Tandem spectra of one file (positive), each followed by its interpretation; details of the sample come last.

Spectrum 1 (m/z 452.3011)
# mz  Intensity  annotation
283.2058  100.00
157.1013  40.21  C12H13+
133.1013  60.74  C10H13+
121.1012  47.39  C9H13+
119.0856  49.63  C9H11+
117.0547  71.92  C5H9O3+
111.0804  45.80  C7H11O+
107.0856  55.37  C8H11+
93.0700  39.26  C7H9+
85.0650  43.41  C5H9O+
Ion C25H42NO6+, likely [M+NH4]+ of C25H38O6; structure open. tR 627 s.

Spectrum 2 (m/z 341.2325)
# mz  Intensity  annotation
309.2071  37.74  C18H29O4+ (loss of CH4O)
296.2946  100.00
281.2123  49.54
277.1801  29.93  C17H25O3+ (loss of C2H8O2)
253.1429  36.74  C14H21O4+ (loss of C5H12O)
249.1846  20.46  C16H25O2+ (loss of C3H8O3)
221.1165  26.93
193.1221  40.82  C12H17O2+
137.0596  19.60  C8H9O2+
115.0390  28.91  C5H7O3+
Ion C19H33O5+, likely [M+H]+ of C19H32O5; structure open. tR 637 s.

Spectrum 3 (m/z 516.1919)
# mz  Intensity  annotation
397.0970  28.15  C20H23Cl2O4+
369.1021  16.97  C19H23Cl2O3+
341.0346  27.83  C16H15Cl2O4+
295.0650  22.49  C16H17Cl2O+
172.9556  100.00  C7H3Cl2O+
121.1012  16.25  C9H13+
109.1014  15.00  C8H13+
107.0854  16.33  C8H11+
95.0853  13.28  C7H11+
93.0700  15.06  C7H9+
Ion formula probably C25H36Cl2NO6+. tR 632 s.

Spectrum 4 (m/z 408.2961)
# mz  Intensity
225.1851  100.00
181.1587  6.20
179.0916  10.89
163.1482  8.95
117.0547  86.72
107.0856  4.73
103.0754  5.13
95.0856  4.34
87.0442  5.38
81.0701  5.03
By mass alone: 163.1482 C12H19+, 117.0547 C5H9O3+, 103.0754 C5H11O2+, 87.0442 C4H7O2+, 81.0701 C6H9+. Candidate ion formulas, none certain: C20H42NO7+ (82% of fragment height). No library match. tR 628 s.

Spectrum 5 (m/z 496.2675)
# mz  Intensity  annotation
447.2141  6.14  C22H36ClO7+ (loss of CH7NO)
277.1201  100.00  C13H22ClO4+
245.0939  8.86  C12H18ClO3+
203.1276  24.43  C10H19O4+
153.0909  8.39  C9H13O2+
135.0804  8.44  C9H11O+
125.0960  32.71  C8H13O+
107.0855  9.48  C8H11+
97.1012  19.04  C7H13+
83.0856  4.39  C6H11+
Ion C23H43ClNO8+, likely [M+NH4]+ of C23H39ClO8; structure open. Class: Carboxylic acids and derivatives. tR 640 s.

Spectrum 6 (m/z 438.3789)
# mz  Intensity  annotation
421.3521  25.54  C23H49O6+ (loss of NH3)
407.3367  12.65  C22H47O6+ (loss of CH5N)
301.2069  26.00
300.2043  11.19
239.1489  41.80  C10H23O6+
177.1123  13.48
133.0858  64.99
95.0856  11.07  C7H11+
89.0598  100.00
85.1013  27.49  C6H13+
[M+NH4]+ of C23H48O6; a weak lead is 2-[2-[2-[2-(2-tridecoxyethoxy)ethoxy]ethoxy]ethoxy]ethanol, CCCCCCCCCCCCCOCCOCCOCCOCCOCCO or something close to it. Class: Organooxygen compounds. A better scan would help confirm this. tR 654 s.
Possible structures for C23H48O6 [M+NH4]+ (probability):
  2-[2-[2-[2-(2-tridecoxyethoxy)ethoxy]ethoxy]ethoxy]ethanol, CCCCCCCCCCCCCOCCOCCOCCOCCOCCO: 0.26
  other: 0.74

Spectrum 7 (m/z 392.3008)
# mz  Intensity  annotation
204.1314  24.63
185.1173  100.00  C10H17O3+
135.0651  28.69  C5H11O4+
125.0963  24.69  C8H13O+
117.0548  63.57  C5H9O3+
111.1168  86.18  C8H15+
111.0804  23.58  C7H11O+
103.0391  36.82  C4H7O3+
95.0858  38.62  C7H11+
81.0700  29.00  C6H9+
Ion C20H42NO6+, likely [M+NH4]+ of C20H38O6; structure open. A better scan would help confirm this. tR 654 s.

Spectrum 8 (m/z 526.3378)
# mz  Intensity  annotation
508.3268  100.00  C28H46NO7+ (loss of H2O)
302.1600  32.01  C14H24NO6+
300.1441  20.86  C14H22NO6+
276.2322  25.63  C18H30NO+
179.1794  8.98  C13H23+
123.0804  8.69  C8H11O+
114.0550  24.73  C5H8NO2+
109.1012  12.12  C8H13+
97.0648  11.18  C6H9O+
95.0856  22.95  C7H11+
[M+H]+ of C28H47NO8; a weak lead is Tumonoic Acid B, CCCCCCCC=C(C)C(O)C(C)C(=O)N1CCCC1C(=O)OC(C(=O)OC(C)C(=O)O)C(C)CC or something close to it. Class: Peptidomimetics. tR 644 s.
Possible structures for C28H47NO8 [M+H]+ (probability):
  Tumonoic Acid B, CCCCCCCC=C(C)C(O)C(C)C(=O)N1CCCC1C(=O)OC(C(=O)OC(C)C(=O)O)C(C)CC: 0.29
  other: 0.71

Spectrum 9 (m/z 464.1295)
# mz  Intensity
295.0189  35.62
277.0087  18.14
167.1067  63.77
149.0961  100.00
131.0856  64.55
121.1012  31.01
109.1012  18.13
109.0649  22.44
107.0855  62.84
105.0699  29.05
By mass alone: 149.0961 C10H13O+, 131.0856 C10H11+, 121.1012 C9H13+, 109.1012 C8H13+, 109.0649 C7H9O+, 107.0855 C8H11+, 105.0699 C8H9+. Candidate ion formulas, none certain: C22H27NO6PS+ (100% of fragment height). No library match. tR 642 s.

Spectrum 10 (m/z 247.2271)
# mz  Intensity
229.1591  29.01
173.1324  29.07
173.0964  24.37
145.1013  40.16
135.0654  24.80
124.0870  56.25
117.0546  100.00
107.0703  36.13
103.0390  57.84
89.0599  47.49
Ion C14H31O3+, likely [M+H]+ of C14H30O3; structure open. tR 625 s.

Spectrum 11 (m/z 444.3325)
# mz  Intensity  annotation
384.2238  39.40
315.1803  100.00  C16H27O6+
222.0402  35.34
199.0733  41.85
165.0914  46.80  C10H13O2+
133.0860  43.89
121.0650  66.99  C8H9O+
95.0857  36.12  C7H11+
89.0599  73.16
88.0217  43.95
[M+NH4]+ of C24H42O6, probably CC(C)(C)CC(C)(C)c1ccc(OCCOCCOCCOCCOCCO)cc1. Class: Benzene and substituted derivatives. A better scan would help confirm this. tR 628 s.
Possible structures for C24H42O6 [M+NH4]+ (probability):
  CC(C)(C)CC(C)(C)c1ccc(OCCOCCOCCOCCOCCO)cc1: 0.71
  other: 0.29

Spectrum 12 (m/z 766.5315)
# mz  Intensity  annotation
291.2317  32.57  C19H31O2+
247.2055  22.74  C17H27O+
177.1120  18.53  C8H17O4+
149.0964  14.10  C10H13O+
147.0807  12.71  C10H11O+
133.0858  68.55  C6H13O3+
121.0648  16.78  C8H9O+
89.0597  100.00  C4H9O2+
87.0441  32.42  C4H7O2+
85.1012  24.57  C6H13+
[M+NH4]+ of C39H72O13; a weak lead is CCCCCCCCCc1ccc(OCCOCCOCCOCCOCCOCCOCCOCCOCCOCCOCCOCCO)cc1 or something close to it. tR 638 s.
Possible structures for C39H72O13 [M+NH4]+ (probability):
  CCCCCCCCCc1ccc(OCCOCCOCCOCCOCCOCCOCCOCCOCCOCCOCCOCCO)cc1: 0.33
  CCCCCCC(C)(C)c1ccc(OCCOCCOCCOCCOCCOCCOCCOCCOCCOCCOCCOCCO)cc1: 0.04
  other: 0.63

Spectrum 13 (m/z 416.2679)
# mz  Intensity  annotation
319.2843  87.01  C18H39O4+ (loss of H3NO3S)
257.2476  4.62  C16H33O2+
151.0965  92.82  C6H15O4+
133.0859  33.47  C6H13O3+
111.1169  3.20
107.0702  5.84  C4H11O3+
89.0598  100.00  C4H9O2+
85.1013  15.86  C6H13+
[M+NH4]+ of C18H38O7S; a weak lead is 2-[2-(2-dodecoxyethoxy)ethoxy]ethyl hydrogen sulfate, CCCCCCCCCCCCOCCOCCOCCOS(=O)(=O)O or something close to it. Class: Organic sulfuric acids and derivatives. tR 639 s.
Possible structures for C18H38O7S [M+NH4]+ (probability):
  2-[2-(2-dodecoxyethoxy)ethoxy]ethyl hydrogen sulfate, CCCCCCCCCCCCOCCOCCOCCOS(=O)(=O)O: 0.70
  other: 0.30

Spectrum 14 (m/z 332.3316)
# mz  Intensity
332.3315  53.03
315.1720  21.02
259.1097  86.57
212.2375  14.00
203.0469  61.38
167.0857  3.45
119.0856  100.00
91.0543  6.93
Ion formula C23H42N+; adduct and structure open. Some main peaks are unassigned, so the spectrum may be mixed. tR 628 s.

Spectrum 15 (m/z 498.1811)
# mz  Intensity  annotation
172.9556  100.00  C7H3Cl2O+
149.0961  17.77  C10H13O+
133.1013  15.59  C10H13+
131.0855  13.79  C10H11+
111.1170  12.41  C8H15+
109.1013  16.81  C8H13+
107.0855  21.47  C8H11+
95.0857  12.87  C7H11+
93.0700  14.45  C7H9+
81.0699  14.32  C6H9+
Ion formula probably C25H34Cl2NO5+. tR 652 s.

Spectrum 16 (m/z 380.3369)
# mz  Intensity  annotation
363.3103  35.94  C20H43O5+ (loss of NH3)
257.2473  3.68
195.1225  34.01  C8H19O5+
177.1120  9.98
151.0964  5.72  C6H15O4+
133.0858  42.11
107.0702  5.54  C4H11O3+
89.0597  100.00
85.1012  16.09  C6H13+
[M+NH4]+ of C20H42O5; probably 3,6,9,12-Tetraoxatetracosan-1-ol, CCCCCCCCCCCCOCCOCCOCCOCCO or a near isomer. Class: Organooxygen compounds. tR 656 s.
Possible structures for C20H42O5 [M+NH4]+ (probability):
  3,6,9,12-Tetraoxatetracosan-1-ol, CCCCCCCCCCCCOCCOCCOCCOCCO: 0.83
  2-[2-[2-[2-(3-methylundecoxy)ethoxy]ethoxy]ethoxy]ethanol, CCCCCCCCC(C)CCOCCOCCOCCOCCO: 0.06
  other: 0.11

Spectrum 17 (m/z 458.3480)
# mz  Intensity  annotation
441.3208  27.88  C25H45O6+ (loss of NH3)
315.1803  100.00  C16H27O6+
291.2319  21.39
247.2057  21.59  C17H27O+
209.1172  22.74  C12H17O3+
165.0911  57.81  C10H13O2+
133.0859  69.24
121.0648  79.54  C8H9O+
89.0598  87.45
85.1013  27.56  C6H13+
[M+NH4]+ of C25H44O6; a weak lead is CCCCCCCCCc1ccc(OCCOCCOCCOCCOCCO)cc1 or something close to it. Class: Benzene and substituted derivatives. tR 644 s.
Possible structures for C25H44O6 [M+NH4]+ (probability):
  CCCCCCC(C)(C)c1ccc(OCCOCCOCCOCCOCCO)cc1: 0.28
  CCCCCCCCCc1ccc(OCCOCCOCCOCCOCCO)cc1: 0.14
  other: 0.58

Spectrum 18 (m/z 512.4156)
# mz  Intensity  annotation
495.3890  11.85  C26H55O8+ (loss of NH3)
327.2012  7.23  C14H31O8+
301.2736  4.45
257.2474  7.19  C16H33O2+
177.1121  16.97  C8H17O4+
133.0858  54.88  C6H13O3+
117.0909  5.13  C6H13O2+
97.1012  4.17  C7H13+
89.0597  100.00  C4H9O2+
85.1013  17.94  C6H13+
[M+NH4]+ of C26H54O8; a weak lead is Dodecylheptaglycol, CCCCCCCCCCCCOCCOCCOCCOCCOCCOCCOCCO or something close to it. Class: Organooxygen compounds. tR 653 s.
Possible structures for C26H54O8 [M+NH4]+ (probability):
  Dodecylheptaglycol, CCCCCCCCCCCCOCCOCCOCCOCCOCCOCCOCCO: 0.56
  other: 0.44

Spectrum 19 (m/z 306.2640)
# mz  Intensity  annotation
288.2391  13.11
214.1308  12.43
214.0184  87.60
179.0491  11.45
171.1381  17.40
161.1172  51.66  C8H17O3+
129.1271  18.86  C8H17O+
111.1169  22.72  C8H15+
91.0542  17.52  C7H7+
87.0441  100.00  C4H7O2+
Ion C16H36NO4+, likely [M+NH4]+ of C16H32O4; structure open. tR 648 s.

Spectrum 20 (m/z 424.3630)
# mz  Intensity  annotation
407.3366  22.01  C22H47O6+ (loss of NH3)
257.2475  4.42
239.1489  16.27  C10H23O6+
177.1121  10.18
151.0965  3.78
133.0859  48.78
97.1013  3.59
89.0598  100.00
85.1013  17.14  C6H13+
[M+NH4]+ of C22H46O6; probably Laureth-5, CCCCCCCCCCCCOCCOCCOCCOCCOCCO or a near isomer. Class: Organooxygen compounds. tR 655 s.
Possible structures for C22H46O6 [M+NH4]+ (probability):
  Laureth-5, CCCCCCCCCCCCOCCOCCOCCOCCOCCO: 0.82
  other: 0.18

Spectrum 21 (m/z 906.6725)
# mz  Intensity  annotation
233.1740  18.41  C12H25O4+
175.1326  35.72  C9H19O3+
157.1226  9.29  C9H17O2+
117.0910  100.00  C6H13O2+
115.0752  41.14  C6H11O2+
101.0958  7.17  C6H13O+
99.0805  14.31  C6H11O+
97.0647  5.21  C6H9O+
87.0442  10.77  C4H7O2+
81.0699  6.52  C6H9+
[M+NH4]+ of C45H92O16, probably CC(O)COC(C)COC(C)COC(C)COC(C)COC(C)COC(C)COC(C)COC(C)COC(C)COC(C)COC(C)COC(C)COC(C)COC(C)CO. Class: Organooxygen compounds. tR 634 s.
Possible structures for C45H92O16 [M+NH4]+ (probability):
  CC(O)COC(C)COC(C)COC(C)COC(C)COC(C)COC(C)COC(C)COC(C)COC(C)COC(C)COC(C)COC(C)COC(C)COC(C)CO: 0.77
  other: 0.23

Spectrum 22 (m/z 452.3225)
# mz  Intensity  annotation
283.2057  58.11
225.1846  73.68  C14H25O2+
157.1012  22.09  C12H13+
133.1012  33.98  C10H13+
121.1012  28.52  C9H13+
119.0856  24.01  C9H11+
117.0546  100.00  C5H9O3+
111.0805  29.25  C7H11O+
107.0855  31.23  C8H11+
93.0699  25.61  C7H9+
Ion C22H46NO8+, likely [M+NH4]+ of C22H42O8; structure open. A better scan would help confirm this. tR 626 s.

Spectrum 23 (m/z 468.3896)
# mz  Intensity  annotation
451.3625  17.70  C24H51O7+ (loss of NH3)
301.2734  3.19
283.1749  12.99  C12H27O7+
257.2473  7.82  C16H33O2+
177.1120  15.10
133.0858  51.17
117.0909  3.20
97.1012  3.62
89.0597  100.00
85.1012  17.60  C6H13+
Ion C24H54NO7+, likely [M+NH4]+ of C24H50O7; structure open. Class: Organooxygen compounds. tR 654 s.
Possible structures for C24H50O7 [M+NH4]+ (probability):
  Hexaethylene glycol monododecyl ether, CCCCCCCCCCCCOCCOCCOCCOCCOCCOCCO: 0.33
  CCCCCCCCCCC(C)OCCOCCOCCOCCOCCOCCO (in silico): 0.05
  other: 0.62

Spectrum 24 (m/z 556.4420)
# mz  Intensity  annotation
539.4149  7.14  C28H59O9+ (loss of NH3)
371.2274  3.90
257.2474  7.02  C16H33O2+
177.1121  17.30  C8H17O4+
133.0858  53.08  C6H13O3+
117.0909  6.11  C6H13O2+
97.1012  3.99
89.0597  100.00  C4H9O2+
87.0441  5.26  C4H7O2+
85.1013  18.10  C6H13+
[M+NH4]+ of C28H58O9; a weak lead is Octaethylene glycol monododecyl ether, CCCCCCCCCCCCOCCOCCOCCOCCOCCOCCOCCOCCO or something close to it. Class: Organooxygen compounds. tR 652 s.
Possible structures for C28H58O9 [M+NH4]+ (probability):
  Octaethylene glycol monododecyl ether, CCCCCCCCCCCCOCCOCCOCCOCCOCCOCCOCCOCCO: 0.58
  other: 0.42

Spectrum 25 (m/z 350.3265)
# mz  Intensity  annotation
301.2160  100.00
283.2056  27.49
225.1640  13.20
161.1324  11.69  C12H17+
151.0964  82.96  C6H15O4+
133.0858  15.92
117.0545  12.34  C5H9O3+
99.0440  71.04  C5H7O2+
89.0597  66.89
85.1013  26.66  C6H13+
Ion C19H44NO4+, likely [M+NH4]+ of C19H40O4; structure open. tR 658 s.

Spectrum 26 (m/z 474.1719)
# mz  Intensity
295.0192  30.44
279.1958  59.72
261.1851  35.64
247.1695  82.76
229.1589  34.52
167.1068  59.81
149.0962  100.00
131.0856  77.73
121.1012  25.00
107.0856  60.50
Candidate ion formulas, none certain: C19H28N3O11+ (91% of fragment height). If right, neutral C19H27N3O11, [M+H]+. Under C19H28N3O11+: fragment formulas: 279.1958 C17H27O3+, 261.1851 C17H25O2+, 247.1695 C16H23O2+, 229.1589 C16H21O+, 167.1068 C10H15O2+, 149.0962 C10H13O+, 131.0856 C10H11+, 121.1012 C9H13+, 107.0856 C8H11+. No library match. tR 626 s.

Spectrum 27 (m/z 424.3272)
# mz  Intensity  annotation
267.1438  9.90  C11H23O7+
229.2164  4.42  C14H29O2+
161.0808  7.80  C7H13O4+
133.0858  14.54  C6H13O3+
117.0546  100.00  C5H9O3+
103.0754  6.17  C5H11O2+
95.0855  4.01  C7H11+
89.0598  29.52  C4H9O2+
85.1013  20.03  C6H13+
81.0700  3.54
[M+NH4]+ of C21H42O7; probably CCCCCCCCCCOCCOCCOCCOCCOCC(=O)OC or a near isomer. Class: Carboxylic acids and derivatives. tR 647 s.
Possible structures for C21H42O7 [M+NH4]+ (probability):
  CCCCCCCCCCOCCOCCOCCOCCOCC(=O)OC: 0.71
  other: 0.29

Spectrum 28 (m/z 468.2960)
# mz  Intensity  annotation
317.2110  17.69  C20H29O3+
299.2004  100.00
281.1901  19.24
271.2055  28.86  C19H27O+
163.1116  14.36  C11H15O+
161.1324  11.82  C12H17+
117.0546  90.82  C5H9O3+
109.1012  20.30  C8H13+
89.0597  24.01
85.1013  12.10  C6H13+
Ion C25H42NO7+, likely [M+NH4]+ of C25H38O7; structure open. tR 645 s.

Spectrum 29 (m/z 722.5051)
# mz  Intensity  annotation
337.1828  17.40  C25H23N+•
291.2319  27.81  C19H31O2+
177.1121  22.34  C8H17O4+
149.0965  16.91  C10H13O+
147.0807  15.64  C10H11O+
133.0859  56.74  C6H13O3+
121.0649  18.90  C8H9O+
89.0597  100.00  C4H9O2+
87.0442  22.66  C4H7O2+
85.1012  21.77  C6H13+
[M+NH4]+ of C37H68O12; a weak lead is CCCCCCCCCc1ccc(OCCOCCOCCOCCOCCOCCOCCOCCOCCOCCOCCO)cc1 or something close to it. Class: Phenol ethers. tR 640 s.
Possible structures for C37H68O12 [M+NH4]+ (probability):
  CCCCCCCCCc1ccc(OCCOCCOCCOCCOCCOCCOCCOCCOCCOCCOCCO)cc1: 0.34
  CCCCCCC(C)(C)c1ccc(OCCOCCOCCOCCOCCOCCOCCOCCOCCOCCOCCO)cc1: 0.09
  CCC(C)CCC(CC)c1ccc(OCCOCCOCCOCCOCCOCCOCCOCCOCCOCCOCCO)cc1: 0.04
  other: 0.53

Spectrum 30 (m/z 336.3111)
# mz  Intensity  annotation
319.2822  16.22
179.0914  28.61
151.0965  91.31  C6H15O4+
133.0859  20.37
129.0910  20.14  C7H13O2+
119.0855  10.81  C9H11+
117.0546  100.00  C5H9O3+
89.0598  88.09
87.0441  10.66  C4H7O2+
85.1013  45.58  C6H13+
[M+NH4]+ of C18H38O4; a weak lead is Triethylene Glycol Monododecyl Ether, CCCCCCCCCCCCOCCOCCOCCO or something close to it. Class: Organooxygen compounds. tR 640 s.
Possible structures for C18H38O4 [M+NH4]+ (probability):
  Triethylene Glycol Monododecyl Ether, CCCCCCCCCCCCOCCOCCOCCO: 0.67
  2-[2-[2-(9-methylundecoxy)ethoxy]ethoxy]ethanol, CCC(C)CCCCCCCCOCCOCCOCCO: 0.04
  other: 0.29

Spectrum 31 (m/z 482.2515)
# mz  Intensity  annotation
277.1201  100.00  C13H22ClO4+
263.1045  72.36  C12H20ClO4+
203.1276  21.70  C10H19O4+
189.1120  22.00  C9H17O4+
157.0860  10.01  C8H13O3+
139.0753  10.42  C8H11O2+
125.0961  23.49  C8H13O+
111.0804  16.58  C7H11O+
97.1012  14.05  C7H13+
83.0856  18.91  C6H11+
Ion formula probably C22H41ClNO8+. tR 633 s.

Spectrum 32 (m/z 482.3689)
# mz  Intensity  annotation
465.3805  21.89
283.1750  26.10  C12H27O7+
177.1122  20.65  C8H17O4+
147.1016  8.09  C7H15O3+
133.0858  56.64  C6H13O3+
103.0753  9.67  C5H11O2+
103.0389  33.81  C4H7O3+
89.0597  100.00  C4H9O2+
87.0440  8.45  C4H7O2+
85.1012  31.54  C6H13+
Ion C24H52NO8+, likely [M+NH4]+ of C24H48O8; structure open. tR 651 s.
Possible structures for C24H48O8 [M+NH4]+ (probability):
  3,6,9,12,15,18-Hexaoxatriacontanoic acid, CCCCCCCCCCCCOCCOCCOCCOCCOCCOCC(=O)O: 0.24
  other: 0.76

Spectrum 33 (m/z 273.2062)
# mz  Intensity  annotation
259.1905  100.00  C14H27O4+ (loss of CH2)
181.1587  54.20  C12H21O+ (loss of C3H8O3)
173.1326  43.77  C13H17+
163.1482  90.77  C12H19+
121.1012  23.88  C9H13+
107.0855  31.88  C8H11+
97.1012  19.45  C7H13+
95.0856  28.47  C7H11+
83.0857  23.44  C6H11+
81.0701  33.40  C6H9+
Ion C15H29O4+, likely [M+H]+ of C15H28O4; structure open. Class: Fatty Acyls. tR 641 s.
Possible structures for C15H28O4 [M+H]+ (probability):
  Dimethyl brassylate, COC(=O)CCCCCCCCCCCC(=O)OC: 0.15
  other: 0.85

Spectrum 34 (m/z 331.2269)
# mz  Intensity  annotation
331.2273  30.81  precursor
299.2004  100.00  C20H27O2+ (loss of CH4O)
281.1900  34.74  C20H25O+ (loss of CH6O2)
271.2056  11.54  C19H27O+ (loss of C2H4O2)
215.1431  82.32  C15H19O+
211.1120  12.06
203.1430  19.86  C14H19O+
191.1429  11.71  C13H19O+
159.0805  46.34  C11H11O+
145.0648  16.47  C10H9O+
[M+H]+ of C21H30O3; a weak lead is CCCCCC=CC=C1C=CC(=O)C1CC=CCCCC(=O)OC or something close to it. tR 650 s.
Possible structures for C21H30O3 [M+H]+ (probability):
  CCCCCC=CC=C1C=CC(=O)C1CC=CCCCC(=O)OC: 0.13
  other: 0.87

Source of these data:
Source given for the study: environmental samples
MS platform: Q Exactive
Preparation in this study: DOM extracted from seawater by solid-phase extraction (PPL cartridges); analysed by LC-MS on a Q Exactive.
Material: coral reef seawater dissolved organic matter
Extract: solid-phase extraction (PPL)
Method: Q Exactive LC-MS
Setting: coral reef
Title: DOM - Curacao Coral Reef
MassIVE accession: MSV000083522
